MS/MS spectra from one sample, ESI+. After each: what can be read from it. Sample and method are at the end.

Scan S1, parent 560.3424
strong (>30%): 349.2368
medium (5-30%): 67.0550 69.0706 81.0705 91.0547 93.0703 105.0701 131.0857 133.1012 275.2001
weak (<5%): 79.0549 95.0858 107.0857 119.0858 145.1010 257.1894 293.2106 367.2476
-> Formula candidates: C28H50NO10+ 0.79. Assuming C28H50NO10+: main product ions: 367.2476 C21H35O5+, 349.2368 C21H33O4+, 293.2106 C18H29O3+, 275.2001 C18H27O2+, 257.1894 C18H25O+, 145.1010 C11H13+, 133.1012 C10H13+, 131.0857 C10H11+, 119.0858 C9H11+, 107.0857 C8H11+, 105.0701 C8H9+, 95.0858 C7H11+, 93.0703 C7H9+, 91.0547 C7H7+, 81.0705 C6H9+, 79.0549 C6H7+, 69.0706 C5H9+, 67.0550 C5H7+. CE 27.5.

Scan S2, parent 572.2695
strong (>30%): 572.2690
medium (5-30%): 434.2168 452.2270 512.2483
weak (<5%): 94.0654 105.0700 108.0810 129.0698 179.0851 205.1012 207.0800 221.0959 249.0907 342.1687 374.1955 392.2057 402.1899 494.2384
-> Neutral losses: C2H4O2 to 512.2483, C6H12O6 to 392.2057. Formula candidates: C27H42NO12+ 0.81. Assuming C27H42NO12+: peaks explained: 512.2483 C25H38NO10+, 494.2384 C25H36NO9+, 452.2270 C23H34NO8+, 434.2168 C23H32NO7+, 392.2057 C21H30NO6+, 374.1955 C21H28NO5+, 249.0907 C17H13O2+, 221.0959 C16H13O+, 207.0800 C15H11O+, 205.1012 C16H13+, 179.0851 C14H11+, 129.0698 C10H9+, 105.0700 C8H9+. CE 27.5.

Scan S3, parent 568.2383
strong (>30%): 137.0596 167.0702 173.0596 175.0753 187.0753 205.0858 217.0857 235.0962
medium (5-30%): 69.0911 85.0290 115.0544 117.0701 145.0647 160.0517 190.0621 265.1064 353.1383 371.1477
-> [M+NH4]+ of C27H34O12; a weak lead is Isoeucommin A, COc1cc(C2OCC3C(c4cc(OC)c(O)c(OC)c4)OCC23)ccc1OC1OC(CO)C(O)C(O)C1O or something close to it. Class: Lignan glycosides. CE 27.5.
Candidates for C27H34O12 [M+NH4]+, with the chance of each: Eucommin A, COc1cc(C2OCC3C(c4cc(OC)c(OC5OC(CO)C(O)C(O)C5O)c(OC)c4)OCC23)ccc1O, p=16%; Isoeucommin A, COc1cc(C2OCC3C(c4cc(OC)c(O)c(OC)c4)OCC23)ccc1OC1OC(CO)C(O)C(O)C1O, p=8%; something else, p=76%
Fragment ions: 85.0290 C4H5O2+; 115.0544 C9H7+; 117.0701 C9H9+; 137.0596 C8H9O2+; 145.0647 C10H9O+; 160.0517 C10H8O2+•; 167.0702 C9H11O3+; 173.0596 C11H9O2+; 175.0753 C11H11O2+; 187.0753 C12H11O2+; 190.0621 C11H10O3+•; 205.0858 C12H13O3+; 217.0857 C13H13O3+; 235.0962 C13H15O4+; 265.1064 C14H17O5+; 371.1477 C21H23O6+ (C6H15NO6 lost)

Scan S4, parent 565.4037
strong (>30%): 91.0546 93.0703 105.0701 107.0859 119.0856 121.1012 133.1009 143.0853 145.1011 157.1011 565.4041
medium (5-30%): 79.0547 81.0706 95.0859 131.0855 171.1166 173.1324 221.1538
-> [M+H]+ of C40H52O2; a weak lead is CC(C#CC1=C(C)CC(O)CC1(C)C)=CC=CC(C)=CC=CC=C(C)C=CC=C(C)C#CC1C(C)=CC(O)CC1(C)C or something close to it. Class: Prenol lipids. CE 27.5.
Candidates, with the chance of each: violaxanthin, CC(C=CC=C(C)C=CC12OC1(C)CC(O)CC2(C)C)=CC=CC=C(C)C=CC=C(C)C=CC12OC1(C)CC(O)CC2(C)C as [M+H-2H2O]+, p=5%; CC(C#CC1=C(C)CC(O)CC1(C)C)=CC=CC(C)=CC=CC=C(C)C=CC=C(C)C#CC1C(C)=CC(O)CC1(C)C as [M+H]+, p=5%; something else, p=90%
Fragment ions: 79.0547 C6H7+; 81.0706 C6H9+; 91.0546 C7H7+; 93.0703 C7H9+; 95.0859 C7H11+; 105.0701 C8H9+; 107.0859 C8H11+; 119.0856 C9H11+; 121.1012 C9H13+; 131.0855 C10H11+; 133.1009 C10H13+; 143.0853 C11H11+; 145.1011 C11H13+; 157.1011 C12H13+; 171.1166 C13H15+; 173.1324 C13H17+; 221.1538 C14H21O2+; 565.4041 C40H53O2+ precursor

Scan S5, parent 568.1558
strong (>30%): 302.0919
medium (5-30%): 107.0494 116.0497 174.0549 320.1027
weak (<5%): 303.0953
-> Fragments with one fitting formula: 116.0497 C8H6N+, 107.0494 C7H7O+. Formula candidates: C27H26N3O11+ 0.12. CE 27.5.

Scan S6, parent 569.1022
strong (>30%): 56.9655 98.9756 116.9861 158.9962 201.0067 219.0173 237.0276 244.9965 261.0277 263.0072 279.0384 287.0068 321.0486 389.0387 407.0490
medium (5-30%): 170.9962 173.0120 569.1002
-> Neutral losses: C6H10O5 to 407.0490, C6H12O6 to 389.0387, C12H20O10 to 244.9965. Formula candidates: C16H28N4NaO13P2+ 0.20. CE 27.5.

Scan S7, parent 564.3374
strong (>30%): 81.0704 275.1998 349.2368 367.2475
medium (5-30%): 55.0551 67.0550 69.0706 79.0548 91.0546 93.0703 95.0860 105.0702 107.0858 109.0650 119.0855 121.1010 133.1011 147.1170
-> Tentatively the lipid MGMG 18:3;O2 (C27H46O11, [M+NH4]+). CE 27.5.
Fragment ions: 55.0551 C4H7+; 67.0550 C5H7+; 69.0706 C5H9+; 79.0548 C6H7+; 81.0704 C6H9+; 91.0546 C7H7+; 93.0703 C7H9+; 95.0860 C7H11+; 105.0702 C8H9+; 107.0858 C8H11+; 109.0650 C7H9O+; 119.0855 C9H11+; 121.1010 C9H13+; 133.1011 C10H13+; 147.1170 C11H15+; 275.1998 C18H27O2+; 367.2475 C21H35O5+ (C6H15NO6 lost)

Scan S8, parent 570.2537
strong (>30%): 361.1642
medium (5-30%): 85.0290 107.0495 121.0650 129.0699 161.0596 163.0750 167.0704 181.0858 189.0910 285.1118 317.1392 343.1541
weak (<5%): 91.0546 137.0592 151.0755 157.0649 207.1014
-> [M+NH4]+ of C27H36O12; a weak lead is COc1cc(C2Oc3c(OC)cc(CCCO)cc3C2COC2OC(CO)C(O)C(O)C2O)cc(OC)c1O or something close to it. Class: 2-arylbenzofuran flavonoids. CE 27.5.
Candidates for C27H36O12 [M+NH4]+, with the chance of each: COc1cc(C2Oc3c(OC)cc(CCCO)cc3C2COC2OC(CO)C(O)C(O)C2O)cc(OC)c1O, p=29%; something else, p=71%
Fragment ions: 85.0290 C4H5O2+; 91.0546 C7H7+; 107.0495 C7H7O+; 121.0650 C8H9O+; 129.0699 C10H9+; 157.0649 C11H9O+; 161.0596 C10H9O2+; 163.0750 C10H11O2+; 167.0704 C9H11O3+; 181.0858 C10H13O3+; 189.0910 C12H13O2+; 207.1014 C12H15O3+; 285.1118 C17H17O4+; 317.1392 C18H21O5+; 343.1541 C20H23O5+; 361.1642 C20H25O6+

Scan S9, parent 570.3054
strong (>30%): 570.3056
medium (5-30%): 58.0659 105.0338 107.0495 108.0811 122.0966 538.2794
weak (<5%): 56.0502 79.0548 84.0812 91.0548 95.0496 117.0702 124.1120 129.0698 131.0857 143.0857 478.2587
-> Tentative composition C32H44NO8+. Class: Prenol lipids. CE 27.5.
Fragment ions: 56.0502 C3H6N+; 58.0659 C3H8N+; 79.0548 C6H7+; 84.0812 C5H10N+; 91.0548 C7H7+; 95.0496 C6H7O+; 105.0338 C7H5O+; 107.0495 C7H7O+; 108.0811 C7H10N+; 117.0702 C9H9+; 122.0966 C8H12N+; 124.1120 C8H14N+; 129.0698 C10H9+; 131.0857 C10H11+; 143.0857 C11H11+; 478.2587 C29H36NO5+ (C3H8O3 lost); 538.2794 C31H40NO7+ (CH4O lost); 570.3056 C32H44NO8+ precursor

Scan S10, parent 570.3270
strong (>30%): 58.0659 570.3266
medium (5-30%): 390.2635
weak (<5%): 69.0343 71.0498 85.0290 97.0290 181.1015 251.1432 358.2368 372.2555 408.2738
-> Tentative composition C29H48NO10+. Class: Prenol lipids. CE 27.5.
Fragment ions: 58.0659 C3H8N+; 69.0343 C4H5O+; 85.0290 C4H5O2+; 251.1432 C18H19O+; 358.2368 C22H32NO3+; 390.2635 C23H36NO4+ (C6H12O6 lost); 408.2738 C23H38NO5+ (C6H10O5 lost); 570.3266 C29H48NO10+ precursor

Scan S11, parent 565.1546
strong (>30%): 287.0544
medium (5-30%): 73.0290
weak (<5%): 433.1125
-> [M+H]+ of C26H28O14; a weak lead is Kaempferol 3-xylosyl-(1->2)-rhamnoside, CC1OC(Oc2c(-c3ccc(O)cc3)oc3cc(O)cc(O)c3c2=O)C(OC2OCC(O)C(O)C2O)C(O)C1O or something close to it. Class: Flavonoids. CE 27.5.
Fragment ions: 73.0290 C3H5O2+; 287.0544 C15H11O6+; 433.1125 C21H21O10+ (C5H8O4 lost)

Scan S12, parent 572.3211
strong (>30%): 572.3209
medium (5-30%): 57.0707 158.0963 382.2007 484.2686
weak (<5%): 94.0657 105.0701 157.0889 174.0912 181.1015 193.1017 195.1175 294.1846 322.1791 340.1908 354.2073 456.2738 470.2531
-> Tentative composition C32H46NO8+. CE 27.5.
Candidates for C32H45NO8 [M+H]+, with the chance of each: C=C1CC23C(OC(C)=O)C4C5C(C)(C=O)CC(OC(=O)C(C)C)CC56C(C2C(OC(=O)C(C)CC)C1C(O)C36)N4C, p=15%; something else, p=85%
Fragment ions: 57.0707 C4H9+; 94.0657 C6H8N+; 105.0701 C8H9+; 157.0889 C11H11N+•; 158.0963 C11H12N+; 174.0912 C11H12NO+; 181.1015 C14H13+; 193.1017 C15H13+; 195.1175 C15H15+; 294.1846 C20H24NO+; 322.1791 C21H24NO2+; 340.1908 C21H26NO3+; 354.2073 C22H28NO3+; 382.2007 C23H28NO4+ (C9H18O4 lost); 456.2738 C27H38NO5+ (C5H8O3 lost); 470.2531 C27H36NO6+ (C5H10O2 lost); 484.2686 C28H38NO6+ (C4H8O2 lost); 572.3209 C32H46NO8+ precursor

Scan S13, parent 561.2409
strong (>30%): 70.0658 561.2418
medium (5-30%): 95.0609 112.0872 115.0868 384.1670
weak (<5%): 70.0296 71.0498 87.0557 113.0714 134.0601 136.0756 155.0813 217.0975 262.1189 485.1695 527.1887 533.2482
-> Fragments with one fitting formula: 115.0868 C5H11N2O+, 113.0714 C5H9N2O+, 112.0872 C5H10N3+, 95.0609 C5H7N2+, 87.0557 C3H7N2O+, 71.0498 C4H7O+, 70.0658 C4H8N+, 70.0296 C3H4NO+. Formula candidates: C23H37N4O12+ 0.14. CE 27.5.

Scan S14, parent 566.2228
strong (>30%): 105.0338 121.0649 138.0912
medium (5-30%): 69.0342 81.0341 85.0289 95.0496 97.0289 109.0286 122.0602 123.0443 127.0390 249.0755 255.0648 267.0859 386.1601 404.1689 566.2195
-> Tentative composition C27H36NO12+. CE 27.5.
Fragment ions: 69.0342 C4H5O+; 81.0341 C5H5O+; 85.0289 C4H5O2+; 95.0496 C6H7O+; 97.0289 C5H5O2+; 105.0338 C7H5O+; 109.0286 C6H5O2+; 121.0649 C8H9O+; 122.0602 C7H8NO+; 123.0443 C7H7O2+; 127.0390 C6H7O3+; 138.0912 C8H12NO+; 249.0755 C13H13O5+; 255.0648 C15H11O4+; 267.0859 C13H15O6+; 386.1601 C21H24NO6+ (C6H12O6 lost); 404.1689 C18H28O10+•; 566.2195 C27H36NO12+ precursor

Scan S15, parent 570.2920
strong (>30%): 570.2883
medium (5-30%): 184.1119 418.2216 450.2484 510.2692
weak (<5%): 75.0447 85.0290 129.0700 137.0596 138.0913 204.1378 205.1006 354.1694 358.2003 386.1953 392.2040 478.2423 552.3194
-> Fragments with one fitting formula: 138.0913 C8H12NO+, 129.0700 C10H9+, 85.0290 C4H5O2+, 75.0447 C3H7O2+. Formula candidates: C28H44NO11+ 0.25. CE 27.5.

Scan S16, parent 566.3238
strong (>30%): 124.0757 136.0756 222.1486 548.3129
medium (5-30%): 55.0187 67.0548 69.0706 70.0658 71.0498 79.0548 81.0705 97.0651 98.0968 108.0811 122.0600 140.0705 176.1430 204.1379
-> Neutral losses: H2O to 548.3129. Formula candidates: C30H49NO7P+ 0.89. The first would be C30H48NO7P as [M+H]+. Assuming C30H49NO7P+: main product ions: 548.3129 C30H47NO6P+, 222.1486 C13H20NO2+, 204.1379 C13H18NO+, 176.1430 C12H18N+, 140.0705 C7H10NO2+, 136.0756 C8H10NO+, 124.0757 C7H10NO+, 122.0600 C7H8NO+, 108.0811 C7H10N+, 98.0968 C6H12N+, 97.0651 C6H9O+, 81.0705 C6H9+, 79.0548 C6H7+, 71.0498 C4H7O+, 70.0658 C4H8N+, 69.0706 C5H9+, 67.0548 C5H7+, 55.0187 C3H3O+. CE 27.5.

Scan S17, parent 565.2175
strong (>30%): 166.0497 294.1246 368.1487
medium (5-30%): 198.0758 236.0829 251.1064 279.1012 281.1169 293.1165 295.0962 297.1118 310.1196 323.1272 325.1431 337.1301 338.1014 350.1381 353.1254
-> Formula candidates: C30H33N2O9+ 0.23. CE 27.5.

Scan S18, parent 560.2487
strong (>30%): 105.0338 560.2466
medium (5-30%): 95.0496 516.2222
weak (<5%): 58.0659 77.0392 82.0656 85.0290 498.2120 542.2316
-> C29H38NO10+; most likely C29H37NO10 as [M+H]+. No structure assigned. CE 27.5.
Fragment ions: 58.0659 C3H8N+; 82.0656 C5H8N+; 95.0496 C6H7O+; 105.0338 C7H5O+; 498.2120 C27H32NO8+ (C2H6O2 lost); 516.2222 C27H34NO9+ (C2H4O lost); 560.2466 C29H38NO10+ precursor

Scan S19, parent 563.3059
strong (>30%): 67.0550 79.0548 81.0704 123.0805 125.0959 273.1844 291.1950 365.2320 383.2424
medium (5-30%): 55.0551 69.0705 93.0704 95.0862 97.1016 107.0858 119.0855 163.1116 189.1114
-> C27H47O12+; most likely C27H46O12 as [M+H]+. No structure assigned. CE 27.5.
Fragment ions: 55.0551 C4H7+; 67.0550 C5H7+; 69.0705 C5H9+; 79.0548 C6H7+; 81.0704 C6H9+; 93.0704 C7H9+; 95.0862 C7H11+; 97.1016 C7H13+; 107.0858 C8H11+; 119.0855 C9H11+; 123.0805 C8H11O+; 125.0959 C8H13O+; 163.1116 C11H15O+; 189.1114 C9H17O4+; 273.1844 C18H25O2+; 291.1950 C18H27O3+; 365.2320 C21H33O5+ (C6H14O7 lost); 383.2424 C21H35O6+ (C6H12O6 lost)

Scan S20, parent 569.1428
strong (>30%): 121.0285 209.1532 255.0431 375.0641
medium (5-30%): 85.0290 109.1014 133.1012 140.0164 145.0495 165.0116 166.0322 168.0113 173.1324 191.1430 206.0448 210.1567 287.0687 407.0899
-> Neutral losses: C6H10O5 to 407.0899. Fragments with one fitting formula: 173.1324 C13H17+, 133.1012 C10H13+, 109.1014 C8H13+, 85.0290 C4H5O2+. Formula candidates: C16H33N4O14S2+ 0.10. CE 27.5.

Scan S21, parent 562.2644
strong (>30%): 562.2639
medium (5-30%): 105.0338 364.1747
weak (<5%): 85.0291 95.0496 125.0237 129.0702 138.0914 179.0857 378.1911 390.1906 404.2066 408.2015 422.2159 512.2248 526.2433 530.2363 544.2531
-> Tentative composition C29H40NO10+. CE 27.5.
Fragment ions: 85.0291 C4H5O2+; 95.0496 C6H7O+; 105.0338 C7H5O+; 125.0237 C6H5O3+; 129.0702 C10H9+; 138.0914 C8H12NO+; 179.0857 C14H11+; 364.1747 C19H26NO6+ (C10H14O4 lost); 378.1911 C20H28NO6+ (C9H12O4 lost); 390.1906 C21H28NO6+ (C8H12O4 lost); 404.2066 C22H30NO6+ (C7H10O4 lost); 408.2015 C21H30NO7+ (C8H10O3 lost); 526.2433 C29H36NO8+ (2 H2O lost); 544.2531 C29H38NO9+ (H2O lost); 562.2639 C29H40NO10+ precursor

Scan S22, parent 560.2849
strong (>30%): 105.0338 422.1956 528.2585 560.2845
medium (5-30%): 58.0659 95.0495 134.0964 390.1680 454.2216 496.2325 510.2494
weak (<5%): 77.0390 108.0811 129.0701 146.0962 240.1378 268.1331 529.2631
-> Tentative composition C30H42NO9+. CE 27.5.
Fragment ions: 58.0659 C3H8N+; 95.0495 C6H7O+; 105.0338 C7H5O+; 134.0964 C9H12N+; 146.0962 C10H12N+; 240.1378 C16H18NO+; 268.1331 C17H18NO2+; 422.1956 C22H30O8+•; 454.2216 C26H32NO6+ (C4H10O3 lost); 496.2325 C28H34NO7+ (C2H8O2 lost); 510.2494 C29H36NO7+ (CH6O2 lost); 528.2585 C29H38NO8+ (CH4O lost); 560.2845 C30H42NO9+ precursor

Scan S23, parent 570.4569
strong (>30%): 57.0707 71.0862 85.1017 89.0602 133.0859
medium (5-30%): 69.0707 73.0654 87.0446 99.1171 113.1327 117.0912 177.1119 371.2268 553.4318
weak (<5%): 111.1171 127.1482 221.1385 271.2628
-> [M+NH4]+ of C29H60O9; a weak lead is CCCCCCCCCCCCCOCCOCCOCCOCCOCCOCCOCCOCCO or something close to it. Class: Organooxygen compounds. CE 27.5.
Candidates for C29H60O9 [M+NH4]+, with the chance of each: CCCCCCCCCCCCCOCCOCCOCCOCCOCCOCCOCCOCCO, p=41%; CC(C)CCCCCCCCCCOCCOCCOCCOCCOCCOCCOCCOCCO, p=10%; something else, p=49%
Fragment ions: 57.0707 C4H9+; 69.0707 C5H9+; 71.0862 C5H11+; 73.0654 C4H9O+; 85.1017 C6H13+; 87.0446 C4H7O2+; 89.0602 C4H9O2+; 99.1171 C7H15+; 111.1171 C8H15+; 113.1327 C8H17+; 117.0912 C6H13O2+; 127.1482 C9H19+; 133.0859 C6H13O3+; 177.1119 C8H17O4+; 221.1385 C10H21O5+; 371.2268 C16H35O9+ (C13H29N lost); 553.4318 C29H61O9+ (NH3 lost)

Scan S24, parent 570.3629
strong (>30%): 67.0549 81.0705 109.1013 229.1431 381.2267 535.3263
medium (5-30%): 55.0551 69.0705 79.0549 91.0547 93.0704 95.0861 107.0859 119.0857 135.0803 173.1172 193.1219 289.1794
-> Tentative composition C30H52NO9+. CE 27.5.
Fragment ions: 55.0551 C4H7+; 67.0549 C5H7+; 69.0705 C5H9+; 79.0549 C6H7+; 81.0705 C6H9+; 91.0547 C7H7+; 93.0704 C7H9+; 95.0861 C7H11+; 107.0859 C8H11+; 109.1013 C8H13+; 119.0857 C9H11+; 135.0803 C9H11O+; 173.1172 C9H17O3+; 193.1219 C12H17O2+; 229.1431 C12H21O4+; 289.1794 C18H25O3+; 381.2267 C21H33O6+ (C9H19NO3 lost); 535.3263 C30H47O8+ (H2O + NH3 lost)

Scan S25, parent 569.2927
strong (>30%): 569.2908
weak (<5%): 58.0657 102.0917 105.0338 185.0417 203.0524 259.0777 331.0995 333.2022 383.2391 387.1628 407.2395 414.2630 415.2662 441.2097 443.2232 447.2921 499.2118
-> Neutral losses: C6H10O5 to 407.2395. Fragments with one fitting formula: 102.0917 C5H12NO+, 58.0657 C3H8N+. CE 27.5.

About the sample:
Study organism: Aconitum carmichaelii
Acquired on: Q Exactive
Data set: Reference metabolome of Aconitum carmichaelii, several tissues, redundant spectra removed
